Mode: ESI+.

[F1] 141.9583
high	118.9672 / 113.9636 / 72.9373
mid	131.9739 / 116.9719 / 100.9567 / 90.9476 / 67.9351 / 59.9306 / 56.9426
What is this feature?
Likely inorganic or metal-containing ion. Confidence 0.80. Elutes at 332 s.

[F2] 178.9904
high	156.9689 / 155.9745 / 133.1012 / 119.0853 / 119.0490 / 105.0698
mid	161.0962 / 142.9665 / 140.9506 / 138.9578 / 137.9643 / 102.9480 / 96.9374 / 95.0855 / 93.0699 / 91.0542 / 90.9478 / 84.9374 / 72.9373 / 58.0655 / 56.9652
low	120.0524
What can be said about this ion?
Likely inorganic or metal-containing ion. Confidence 0.80. Elutes at 347 s.

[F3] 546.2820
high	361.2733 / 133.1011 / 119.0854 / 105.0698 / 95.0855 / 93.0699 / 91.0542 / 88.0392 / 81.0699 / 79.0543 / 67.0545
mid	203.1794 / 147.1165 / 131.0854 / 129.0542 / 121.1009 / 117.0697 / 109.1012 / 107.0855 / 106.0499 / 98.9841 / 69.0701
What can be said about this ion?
Assigned ions: 361.2733 C23H37O3+, 88.0392 C3H6NO2+. A weak lead: LPS 20:4, C26H44NO9P, [M+H]+. Confidence 0.54. Elutes at 355 s.

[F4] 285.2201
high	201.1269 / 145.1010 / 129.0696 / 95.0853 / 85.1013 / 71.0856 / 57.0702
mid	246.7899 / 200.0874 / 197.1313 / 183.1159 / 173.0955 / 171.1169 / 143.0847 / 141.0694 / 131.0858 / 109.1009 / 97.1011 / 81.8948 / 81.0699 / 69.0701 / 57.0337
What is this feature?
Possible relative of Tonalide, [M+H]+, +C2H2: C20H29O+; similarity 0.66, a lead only. Formula candidates: C20H29O+ (score 0.80, explains 89%). Small ions: 145.1010 C11H13+, 129.0696 C10H9+, 95.0853 C7H11+, 71.0856 C5H11+, 57.0702 C4H9+. Elutes at 351 s.

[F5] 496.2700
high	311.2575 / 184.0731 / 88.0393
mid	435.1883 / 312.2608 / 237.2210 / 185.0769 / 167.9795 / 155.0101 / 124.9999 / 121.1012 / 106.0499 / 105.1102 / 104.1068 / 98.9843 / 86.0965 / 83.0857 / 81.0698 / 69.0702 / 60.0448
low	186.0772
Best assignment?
Small ions: 106.0499 C3H8NO3+, 104.1068 C5H14NO+, 88.0393 C3H6NO2+, 86.0965 C5H12N+, 69.0702 C5H9+. Elutes at 346 s.

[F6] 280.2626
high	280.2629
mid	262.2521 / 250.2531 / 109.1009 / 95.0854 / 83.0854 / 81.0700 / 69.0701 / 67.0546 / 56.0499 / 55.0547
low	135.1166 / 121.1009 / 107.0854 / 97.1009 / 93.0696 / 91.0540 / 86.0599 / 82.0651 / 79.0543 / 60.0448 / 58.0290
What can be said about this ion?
Main product ions: 262.2521 C18H32N+, 250.2531 C17H32N+, 95.0854 C7H11+, 81.0700 C6H9+, 67.0546 C5H7+, 56.0499 C3H6N+. A weak lead: SPB 18:2;O2, C18H35NO2, [M+H-H2O]+. Confidence 0.67. Elutes at 331 s.

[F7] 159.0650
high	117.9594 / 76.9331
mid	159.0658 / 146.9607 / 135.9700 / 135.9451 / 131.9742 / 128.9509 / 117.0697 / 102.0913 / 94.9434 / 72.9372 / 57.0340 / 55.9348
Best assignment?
Likely formula C7H10O4 ([M+H]+, ion C7H11O4+). Some main peaks are unassigned, so the spectrum may be mixed. Elutes at 353 s.

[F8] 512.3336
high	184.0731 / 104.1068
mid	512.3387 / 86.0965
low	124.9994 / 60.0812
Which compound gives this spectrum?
A weak lead: LPC 16:0;O, C24H50NO8P, [M+H]+. Confidence 0.98. Elutes at 345 s.

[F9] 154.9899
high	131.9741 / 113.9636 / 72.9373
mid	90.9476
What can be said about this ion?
Likely inorganic or metal-containing ion. Confidence 0.80. Elutes at 345 s.

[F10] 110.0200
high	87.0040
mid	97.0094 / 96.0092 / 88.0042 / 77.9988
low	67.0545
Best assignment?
Likely magnesium adduct ion: MgC2H4N3O+. Confidence 0.91. Elutes at 338 s.

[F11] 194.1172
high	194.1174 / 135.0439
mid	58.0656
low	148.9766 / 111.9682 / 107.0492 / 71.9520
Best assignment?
[M]+ of C11H16NO2; best candidate, uncertain: (4-carboxyphenyl)methyl-trimethylazanium, C[N+](C)(C)Cc1ccc(C(=O)O)cc1. Confidence 0.58. Elutes at 353 s.
Structure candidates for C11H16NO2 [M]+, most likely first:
- (4-carboxyphenyl)methyl-trimethylazanium, C[N+](C)(C)Cc1ccc(C(=O)O)cc1 0.58
- (3-carboxyphenyl)methyl-trimethylazanium, C[N+](C)(C)Cc1cccc(C(=O)O)c1 0.06
- something else 0.36

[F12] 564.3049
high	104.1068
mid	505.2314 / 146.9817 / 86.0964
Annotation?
A weak lead: LPC 20:5, C28H48NO7P, [M+Na]+. Confidence 0.51. Elutes at 345 s.

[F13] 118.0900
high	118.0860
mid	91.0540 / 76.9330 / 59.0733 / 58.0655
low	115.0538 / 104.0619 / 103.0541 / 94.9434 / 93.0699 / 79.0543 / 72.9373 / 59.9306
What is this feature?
Unassigned. Elutes at 332 s.

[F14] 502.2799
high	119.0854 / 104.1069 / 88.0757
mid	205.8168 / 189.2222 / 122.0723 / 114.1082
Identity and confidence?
Formula candidates: C28H40NO7+ (score 0.12, explains 75%). Small ions: 119.0854 C9H11+, 104.1069 C5H14NO+, 88.0757 C4H10NO+. Elutes at 335 s.

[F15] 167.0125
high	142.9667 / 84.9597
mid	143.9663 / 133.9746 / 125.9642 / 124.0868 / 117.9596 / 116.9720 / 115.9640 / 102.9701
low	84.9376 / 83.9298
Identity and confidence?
Likely inorganic or metal-containing ion. Confidence 0.80. Elutes at 360 s.

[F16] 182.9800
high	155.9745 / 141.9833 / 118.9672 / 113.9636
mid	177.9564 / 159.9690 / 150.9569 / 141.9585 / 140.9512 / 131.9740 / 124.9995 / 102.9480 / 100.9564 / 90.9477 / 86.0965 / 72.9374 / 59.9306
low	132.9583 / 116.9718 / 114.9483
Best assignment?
Likely inorganic or metal-containing ion. Confidence 0.80. Elutes at 342 s.

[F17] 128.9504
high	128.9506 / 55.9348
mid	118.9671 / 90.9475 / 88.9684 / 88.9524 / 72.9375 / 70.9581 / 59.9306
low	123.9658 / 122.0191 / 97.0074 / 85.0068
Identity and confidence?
Likely inorganic or metal-containing ion. Confidence 0.80. Elutes at 335 s.

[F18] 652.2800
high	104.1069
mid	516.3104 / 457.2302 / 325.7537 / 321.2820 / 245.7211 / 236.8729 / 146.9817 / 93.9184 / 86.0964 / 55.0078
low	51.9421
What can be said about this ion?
Small ions: 104.1069 C5H14NO+, 86.0964 C5H12N+. Elutes at 351 s.

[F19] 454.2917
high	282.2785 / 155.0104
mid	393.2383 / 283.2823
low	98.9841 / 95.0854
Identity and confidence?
Likely the lipid LPE 16:0 (C21H44NO7P, [M+H]+). Confidence 0.81. Elutes at 343 s.

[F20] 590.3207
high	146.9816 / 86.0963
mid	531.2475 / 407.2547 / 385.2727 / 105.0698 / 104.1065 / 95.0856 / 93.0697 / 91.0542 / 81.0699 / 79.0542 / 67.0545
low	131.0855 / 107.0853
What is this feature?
Fragments: 146.9816 C2H5NaO4P+, 86.0963 C5H12N+. A weak lead: LPC 22:6, C30H50NO7P, [M+Na]+. Confidence 0.60. Elutes at 359 s.

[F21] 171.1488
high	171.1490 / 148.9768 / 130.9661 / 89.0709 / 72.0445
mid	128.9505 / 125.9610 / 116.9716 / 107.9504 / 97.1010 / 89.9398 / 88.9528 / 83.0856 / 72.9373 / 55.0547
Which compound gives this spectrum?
Tentative composition C9H19N2O+. Elutes at 337 s.

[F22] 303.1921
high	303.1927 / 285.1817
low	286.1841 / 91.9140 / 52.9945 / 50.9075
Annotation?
Tentative composition C17H28NaO3+. Confidence 0.84. Elutes at 348 s.

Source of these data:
Sample origin: Mus musculus
Acquired on: Q Exactive
Study design: Mice received a single intraperitoneal dose of ampicillin, vancomycin or PBS control, and organs were sampled 1 or 6 days later. This dataset holds non-gut and urogenital organ samples, analysed by untargeted LC-MS/MS to see how antibiotics change the metabolome across the body.
Preparation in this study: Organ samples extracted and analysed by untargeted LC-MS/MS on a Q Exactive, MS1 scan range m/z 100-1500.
Run details: material: lung; sex: female
Project: ABX 3D Mouse Plates 22-28
